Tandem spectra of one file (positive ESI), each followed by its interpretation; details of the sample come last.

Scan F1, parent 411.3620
411.3621;100% "C29H47O+ (precursor)",
81.0700;20% "C6H9+",
57.0704;9% "C4H9+",
69.0703;6% "C5H9+",
109.1009;5% "C8H13+",
107.0856;4% "C8H11+",
200.2275;4%,
361.9749;4%,
74.9525;4%
Assignment: Best ion formula, uncertain: C29H47O+. Retention 6.3 min.
Structure candidates, most likely first: 27% CCC(C=CC(C)C1CCC2C3CC(=O)C4=CCCCC4(C)C3CCC12C)C(C)C as [M+H]+ | 18% CCC(C=CC(C)C1CCC2C3CC(=O)C45CC4CCC5(C)C3CCC12C)C(C)C as [M+H]+ | 13% CCC(C=CC(C)C1CCC2C3CC(=O)C4CC=CCC4(C)C3CCC12C)C(C)C as [M+H]+ | 5% CCC(C=CC(C)C1CCC2C3CC=C4CC(O)CCC4(C)C3C(O)CC12C)C(C)C as [M+H-H2O]+ | 37% other

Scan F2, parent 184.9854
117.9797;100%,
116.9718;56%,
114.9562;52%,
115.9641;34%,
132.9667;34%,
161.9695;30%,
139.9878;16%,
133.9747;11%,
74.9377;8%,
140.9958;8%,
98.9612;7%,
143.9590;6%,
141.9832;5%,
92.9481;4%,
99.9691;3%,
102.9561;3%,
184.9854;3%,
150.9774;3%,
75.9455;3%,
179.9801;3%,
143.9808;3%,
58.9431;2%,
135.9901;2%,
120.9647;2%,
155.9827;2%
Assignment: Reads as inorganic or metal-containing ion. Retention 6.0 min.

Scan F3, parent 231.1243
231.1238;100% "C12H15N4O+ (precursor)",
150.0662;90% "C7H8N3O+ loss of C5H7N",
165.9625;37%,
83.0605;36% "C4H7N2+ loss of C8H8N2O",
148.0868;29% "C8H10N3+ loss of C4H5NO",
121.9727;28%,
107.0604;21% "C6H7N2+ loss of C6H8N2O",
130.0246;17%,
118.9495;17%,
167.9622;14%,
123.9722;12%,
119.9572;11%,
173.0306;10%,
120.9650;9%,
190.0969;8% "C10H12N3O+ loss of C2H3N",
120.9489;8%,
149.0717;7% "C8H9N2O+ loss of C4H6N2",
144.9885;7%,
82.0653;7% "C5H8N+ loss of C7H7N3O",
147.9516;7%,
136.9595;6%,
188.9783;6%,
104.0452;5%,
189.1130;5% "C10H13N4+ loss of C2H2O",
125.0706;5% "C6H9N2O+ loss of C6H6N2",
78.9306;2%,
138.9592;2%,
143.9812;2%,
183.9726;2%,
87.0190;2%
Assignment: Likely formula C12H14N4O ([M+H]+, ion C12H15N4O+). A better scan would help confirm this. Retention 5.9 min.

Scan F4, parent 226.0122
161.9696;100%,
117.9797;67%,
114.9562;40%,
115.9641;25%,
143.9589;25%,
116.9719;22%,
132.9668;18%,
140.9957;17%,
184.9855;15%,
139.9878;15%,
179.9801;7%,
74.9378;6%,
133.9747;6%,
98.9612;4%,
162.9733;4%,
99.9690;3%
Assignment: Reads as inorganic or metal-containing ion. Retention 6.1 min.

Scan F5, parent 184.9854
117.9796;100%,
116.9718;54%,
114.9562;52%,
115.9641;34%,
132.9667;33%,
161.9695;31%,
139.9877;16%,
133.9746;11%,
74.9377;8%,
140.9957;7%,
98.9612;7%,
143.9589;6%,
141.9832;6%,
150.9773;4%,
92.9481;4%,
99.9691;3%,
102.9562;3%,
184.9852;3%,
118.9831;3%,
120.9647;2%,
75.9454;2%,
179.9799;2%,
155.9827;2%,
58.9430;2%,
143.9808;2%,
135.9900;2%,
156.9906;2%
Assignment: Reads as inorganic or metal-containing ion. Retention 6.2 min.

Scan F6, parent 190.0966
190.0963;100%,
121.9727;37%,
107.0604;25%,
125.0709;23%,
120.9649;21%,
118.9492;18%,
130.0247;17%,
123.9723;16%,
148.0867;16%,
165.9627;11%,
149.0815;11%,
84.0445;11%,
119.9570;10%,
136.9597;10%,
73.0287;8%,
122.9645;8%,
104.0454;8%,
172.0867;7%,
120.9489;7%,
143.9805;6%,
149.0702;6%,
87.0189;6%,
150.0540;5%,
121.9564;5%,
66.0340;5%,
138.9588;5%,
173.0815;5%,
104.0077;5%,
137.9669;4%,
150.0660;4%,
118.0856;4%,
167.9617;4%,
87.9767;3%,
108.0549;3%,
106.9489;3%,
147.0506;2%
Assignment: Likely formula C10H11N3O ([M+H]+, ion C10H12N3O+). Retention 6.3 min.

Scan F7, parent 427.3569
409.3459;100% "C29H45O+ loss of H2O",
173.0960;70% "C12H13O+",
410.3490;37%,
269.1895;32% "C19H25O+ loss of C10H22O",
109.1010;31% "C8H13+",
81.0703;23% "C6H9+",
427.3569;21% "C29H47O2+ (precursor)",
95.0855;18% "C7H11+",
71.0858;8% "C5H11+",
97.1011;7% "C7H13+",
123.1168;6% "C9H15+",
69.0702;6% "C5H9+",
161.0967;6% "C11H13O+",
83.0858;5% "C6H11+",
107.0858;5% "C8H11+",
57.0702;5% "C4H9+",
409.3995;5%,
135.1165;4% "C10H15+",
199.1478;4% "C15H19+",
131.0852;3%,
147.0917;3%,
218.8903;3%
Assignment: Likely formula C29H46O2 ([M+H]+, ion C29H47O2+). Class: Steroids and steroid derivatives. Retention 5.9 min.

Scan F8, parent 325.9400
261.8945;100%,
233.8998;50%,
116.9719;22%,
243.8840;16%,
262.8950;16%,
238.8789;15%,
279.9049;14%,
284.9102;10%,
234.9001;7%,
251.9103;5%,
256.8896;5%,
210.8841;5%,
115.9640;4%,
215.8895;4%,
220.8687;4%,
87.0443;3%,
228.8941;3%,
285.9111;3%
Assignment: Reads as inorganic or metal-containing ion. Retention 6.0 min.

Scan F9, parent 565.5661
282.2781;100% "C18H36NO+",
310.3090;91% "C20H40NO+",
309.3262;31% "C20H41N2+",
281.2940;30% "C18H37N2+",
299.3041;23% "C18H39N2O+",
311.3122;20%,
327.3372;19% "C20H43N2O+",
283.2814;17%,
565.5696;12% "C36H73N2O2+ (precursor)",
71.0860;3%,
300.3060;3%,
95.0855;2%
Assignment: [M+H]+ of C36H72N2O2; probably N-[2-(hexadecanoylamino)ethyl]octadecanamide, CCCCCCCCCCCCCCCCCC(=O)NCCNC(=O)CCCCCCCCCCCCCCC or a near isomer. Class: Fatty Acyls. Retention 6.0 min.
Structure candidates for C36H72N2O2 [M+H]+, most likely first: 73% N-[2-(hexadecanoylamino)ethyl]octadecanamide, CCCCCCCCCCCCCCCCCC(=O)NCCNC(=O)CCCCCCCCCCCCCCC | 27% other

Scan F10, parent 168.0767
150.0661;100% "C7H8N3O+ loss of H2O",
168.0768;87% "C7H10N3O2+ (precursor)",
126.0661;54% "C5H8N3O+ loss of C2H2O",
85.0397;42% "C3H5N2O+ loss of C4H5NO",
125.0821;36%,
127.0502;10% "C5H7N2O2+ loss of C2H3N",
127.0612;10%,
125.9723;9%,
102.9562;8%,
125.0711;7% "C6H9N2O+ loss of HNCO",
127.9676;7%,
124.0870;6% "C6H10N3+ loss of CO2",
84.9457;6%,
59.0608;6% "C2H7N2+ loss of C5H3NO2",
104.9517;5%,
151.0699;5%,
84.0447;5% "C4H6NO+ loss of C3H4N2O",
109.0395;5% "C5H5N2O+ loss of C2H5NO",
116.9720;5%,
110.0600;4% "C6H8NO+ loss of CH2N2O",
89.0597;4%,
86.9411;3%,
127.0698;3%,
83.0605;3%,
149.0710;3%,
118.9673;3%,
127.0865;3%,
141.0656;3%
Assignment: Likely formula C7H9N3O2 ([M+H]+, ion C7H10N3O2+). Retention 6.2 min.

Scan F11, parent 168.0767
150.0661;100% "C7H8N3O+ loss of H2O",
168.0767;91% "C7H10N3O2+ (precursor)",
126.0660;46% "C5H8N3O+ loss of C2H2O",
125.0820;42%,
127.0612;13%,
85.0397;12% "C3H5N2O+ loss of C4H5NO",
125.9723;10%,
124.0869;10% "C6H10N3+ loss of CO2",
125.0904;8%,
151.0697;8%,
127.0501;8% "C5H7N2O2+ loss of C2H3N",
127.9675;7%,
102.9565;7%,
126.0551;7% "C6H8NO2+ loss of CH2N2",
84.9459;7%,
125.0713;6% "C6H9N2O+ loss of HNCO",
116.9717;5%,
89.0597;5%,
84.0444;5% "C4H6NO+ loss of C3H4N2O",
59.0608;4% "C2H7N2+ loss of C5H3NO2",
110.0599;4% "C6H8NO+ loss of CH2N2O",
104.9515;4%,
86.9412;4%,
127.0700;3%,
118.9673;3%,
149.0711;3%,
151.0960;3%
Assignment: Likely formula C7H9N3O2 ([M+H]+, ion C7H10N3O2+). Retention 5.9 min.

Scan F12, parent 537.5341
282.2780;100% "C18H36NO+",
281.2949;32% "C18H37N2+",
299.3049;26% "C18H39N2O+",
283.2822;16%,
537.5341;6% "C34H69N2O2+ (precursor)",
300.3089;5%
Assignment: Tentatively N-[2-(hexadecanoylamino)ethyl]hexadecanamide, CCCCCCCCCCCCCCCC(=O)NCCNC(=O)CCCCCCCCCCCCCCC or a related isomer (C34H68N2O2, [M+H]+). Class: Fatty Acyls. Retention 6.1 min.
Structure candidates for C34H68N2O2 [M+H]+, most likely first: 68% N-[2-(hexadecanoylamino)ethyl]hexadecanamide, CCCCCCCCCCCCCCCC(=O)NCCNC(=O)CCCCCCCCCCCCCCC | 32% other

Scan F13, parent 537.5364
282.2778;100% "C18H36NO+",
281.2946;36% "C18H37N2+",
299.3051;23% "C18H39N2O+",
283.2815;19%,
537.5332;5% "C34H69N2O2+ (precursor)",
300.3083;5%,
209.1174;3%
Assignment: Tentatively N-[2-(hexadecanoylamino)ethyl]hexadecanamide, CCCCCCCCCCCCCCCC(=O)NCCNC(=O)CCCCCCCCCCCCCCC or a related isomer (C34H68N2O2, [M+H]+). Class: Fatty Acyls. Retention 6.2 min.
Structure candidates for C34H68N2O2 [M+H]+, most likely first: 68% N-[2-(hexadecanoylamino)ethyl]hexadecanamide, CCCCCCCCCCCCCCCC(=O)NCCNC(=O)CCCCCCCCCCCCCCC | 32% other

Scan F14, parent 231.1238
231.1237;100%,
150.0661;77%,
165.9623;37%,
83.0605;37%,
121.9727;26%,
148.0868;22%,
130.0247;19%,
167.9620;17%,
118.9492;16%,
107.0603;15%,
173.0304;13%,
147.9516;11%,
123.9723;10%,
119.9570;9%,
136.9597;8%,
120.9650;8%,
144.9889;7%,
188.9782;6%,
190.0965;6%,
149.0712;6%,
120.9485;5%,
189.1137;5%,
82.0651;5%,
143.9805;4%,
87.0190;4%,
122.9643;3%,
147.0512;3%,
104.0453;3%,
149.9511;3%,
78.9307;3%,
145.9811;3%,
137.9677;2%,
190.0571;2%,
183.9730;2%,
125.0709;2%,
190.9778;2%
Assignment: Ion formula C12H15N4O+; adduct and structure open. A better scan would help confirm this. Retention 6.2 min.

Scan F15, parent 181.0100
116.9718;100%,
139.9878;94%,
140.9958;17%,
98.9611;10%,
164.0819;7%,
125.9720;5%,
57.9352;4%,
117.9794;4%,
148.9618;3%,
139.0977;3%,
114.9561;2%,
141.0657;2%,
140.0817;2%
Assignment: Reads as inorganic or metal-containing ion. A better scan would help confirm this. Retention 6.0 min.

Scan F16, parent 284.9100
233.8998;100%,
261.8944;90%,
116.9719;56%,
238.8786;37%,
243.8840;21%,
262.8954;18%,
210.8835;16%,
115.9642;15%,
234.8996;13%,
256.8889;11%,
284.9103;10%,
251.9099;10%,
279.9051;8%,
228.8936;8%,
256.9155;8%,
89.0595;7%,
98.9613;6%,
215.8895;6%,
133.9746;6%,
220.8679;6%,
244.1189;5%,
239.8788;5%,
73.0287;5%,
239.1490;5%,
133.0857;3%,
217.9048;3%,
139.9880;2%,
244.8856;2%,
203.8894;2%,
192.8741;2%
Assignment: Reads as inorganic or metal-containing ion. Retention 6.2 min.

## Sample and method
Sample origin: Homo sapiens
Mass spectrometer: Q Exactive
Extract: ethanol-water (9:1)
Material: oral cavity swab
Method: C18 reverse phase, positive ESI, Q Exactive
Time: day 7
Tags: SEED, untargeted metabolomics, fecal
